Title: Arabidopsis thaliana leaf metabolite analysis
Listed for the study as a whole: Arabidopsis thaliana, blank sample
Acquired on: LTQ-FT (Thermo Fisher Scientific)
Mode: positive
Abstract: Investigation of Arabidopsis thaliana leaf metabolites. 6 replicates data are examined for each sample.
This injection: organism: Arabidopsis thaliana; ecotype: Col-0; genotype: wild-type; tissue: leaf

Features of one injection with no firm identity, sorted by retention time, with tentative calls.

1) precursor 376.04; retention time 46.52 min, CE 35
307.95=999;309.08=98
Reads as inorganic or metal-containing ion. A better scan would help confirm this. Confidence 0.78.

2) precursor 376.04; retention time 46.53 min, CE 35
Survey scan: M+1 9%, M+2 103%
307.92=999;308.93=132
Best ion formula, uncertain: C15H17Cl3N3O2+.

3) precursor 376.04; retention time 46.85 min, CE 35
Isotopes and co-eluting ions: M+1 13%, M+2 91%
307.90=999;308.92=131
Reads as inorganic or metal-containing ion. A better scan would help confirm this. Confidence 0.78.

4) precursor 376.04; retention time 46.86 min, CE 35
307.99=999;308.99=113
Reads as inorganic or metal-containing ion. A better scan would help confirm this. Confidence 0.78.

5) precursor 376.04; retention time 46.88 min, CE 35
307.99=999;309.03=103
Reads as inorganic or metal-containing ion. A better scan would help confirm this. Confidence 0.78.

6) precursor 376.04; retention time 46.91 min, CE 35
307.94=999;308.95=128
Reads as inorganic or metal-containing ion. A better scan would help confirm this. Confidence 0.78.

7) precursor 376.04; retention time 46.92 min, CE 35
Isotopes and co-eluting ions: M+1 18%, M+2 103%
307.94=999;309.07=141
Reads as inorganic or metal-containing ion. A better scan would help confirm this. Confidence 0.78.

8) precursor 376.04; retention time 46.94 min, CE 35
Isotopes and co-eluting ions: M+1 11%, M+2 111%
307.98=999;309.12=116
Reads as inorganic or metal-containing ion. A better scan would help confirm this. Confidence 0.78.

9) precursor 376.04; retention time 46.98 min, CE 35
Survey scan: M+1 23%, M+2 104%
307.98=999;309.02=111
Reads as inorganic or metal-containing ion. A better scan would help confirm this. Confidence 0.78.

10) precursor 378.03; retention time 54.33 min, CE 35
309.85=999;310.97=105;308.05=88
Reads as inorganic or metal-containing ion. A better scan would help confirm this. Confidence 0.78.
